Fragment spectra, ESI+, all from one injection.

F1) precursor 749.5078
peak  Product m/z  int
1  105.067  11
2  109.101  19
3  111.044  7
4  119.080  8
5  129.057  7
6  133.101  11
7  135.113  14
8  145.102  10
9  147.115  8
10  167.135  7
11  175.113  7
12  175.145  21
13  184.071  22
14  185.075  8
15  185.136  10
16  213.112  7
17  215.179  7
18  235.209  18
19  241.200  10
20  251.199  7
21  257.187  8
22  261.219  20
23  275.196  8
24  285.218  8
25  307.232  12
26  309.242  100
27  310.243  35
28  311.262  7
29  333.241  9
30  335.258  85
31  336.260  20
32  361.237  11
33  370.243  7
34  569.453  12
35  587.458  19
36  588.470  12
A weak lead: PA 40:6, C43H73O8P, [M+H]+. Retention 12.6 min.
Peak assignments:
109.101 C8H13+
111.044 C6H7O2+
133.101 C10H13+
145.102 C11H13+
147.115 C11H15+
175.113 C12H15O+
213.112 C11H17O4+
215.179 C16H23+
251.199 C16H27O2+
257.187 C18H25O+
261.219 C18H29O+
285.218 C20H29O+
309.242 C19H33O3+
333.241 C21H33O3+
335.258 C21H35O3+
361.237 C22H33O4+
587.458 C37H64O3P+ loss of C6H10O5

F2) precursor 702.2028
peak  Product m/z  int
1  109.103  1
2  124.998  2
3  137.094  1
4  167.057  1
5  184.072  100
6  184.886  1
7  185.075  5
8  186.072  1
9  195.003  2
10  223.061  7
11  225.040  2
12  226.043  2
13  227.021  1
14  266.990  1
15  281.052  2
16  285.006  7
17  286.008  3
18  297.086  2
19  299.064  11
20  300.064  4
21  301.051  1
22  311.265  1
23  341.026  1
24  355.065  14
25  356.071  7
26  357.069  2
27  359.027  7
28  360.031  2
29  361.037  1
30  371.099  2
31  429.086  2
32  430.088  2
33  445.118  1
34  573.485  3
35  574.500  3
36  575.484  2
Likely siloxane background ion. Retention 12.6 min.

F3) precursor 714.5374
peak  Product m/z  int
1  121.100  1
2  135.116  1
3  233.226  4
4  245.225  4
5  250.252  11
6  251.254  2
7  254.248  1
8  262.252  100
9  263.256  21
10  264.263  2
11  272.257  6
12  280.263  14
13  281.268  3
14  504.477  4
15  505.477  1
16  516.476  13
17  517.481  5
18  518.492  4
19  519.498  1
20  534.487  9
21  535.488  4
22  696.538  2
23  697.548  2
Best ion formula, uncertain: C36H76NO12+. The call may need more than this one scan. Retention 12.3 min.
Peak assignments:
233.226 C17H29+
245.225 C18H29+
250.252 C17H32N+
262.252 C18H32N+
272.257 C16H34NO2+
280.263 C18H34NO+
516.476 C34H62NO2+ loss of C2H14O10
518.492 C34H64NO2+ loss of C2H12O10
534.487 C34H64NO3+ loss of C2H12O9

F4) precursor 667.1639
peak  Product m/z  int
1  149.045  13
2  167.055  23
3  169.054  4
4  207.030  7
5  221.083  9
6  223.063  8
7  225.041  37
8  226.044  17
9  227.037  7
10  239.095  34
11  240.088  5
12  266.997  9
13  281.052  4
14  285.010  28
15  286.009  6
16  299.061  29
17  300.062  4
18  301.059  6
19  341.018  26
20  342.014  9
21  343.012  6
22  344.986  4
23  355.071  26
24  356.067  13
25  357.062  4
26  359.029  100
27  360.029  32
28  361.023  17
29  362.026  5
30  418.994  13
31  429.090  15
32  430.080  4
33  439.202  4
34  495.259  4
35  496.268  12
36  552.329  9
Likely siloxane background ion. Retention 12.6 min.

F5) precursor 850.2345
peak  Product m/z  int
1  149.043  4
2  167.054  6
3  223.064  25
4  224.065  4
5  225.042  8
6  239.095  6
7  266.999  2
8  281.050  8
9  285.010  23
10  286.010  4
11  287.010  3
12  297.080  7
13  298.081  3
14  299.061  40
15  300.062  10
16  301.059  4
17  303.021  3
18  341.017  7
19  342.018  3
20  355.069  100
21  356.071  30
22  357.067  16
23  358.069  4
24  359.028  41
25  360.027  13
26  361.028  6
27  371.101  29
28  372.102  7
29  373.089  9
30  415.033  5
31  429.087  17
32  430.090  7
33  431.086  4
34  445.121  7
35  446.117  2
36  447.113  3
Likely siloxane background ion. Retention 14.3 min.

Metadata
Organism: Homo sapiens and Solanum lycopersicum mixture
MS platform: maXis
This injection: material: mixture of human serum (NIST SRM 1950), human fecal extracts and tomato seedling extract; extract: 70/30 methanol/water, SPE Oasis HLB; serum percent: 75
Data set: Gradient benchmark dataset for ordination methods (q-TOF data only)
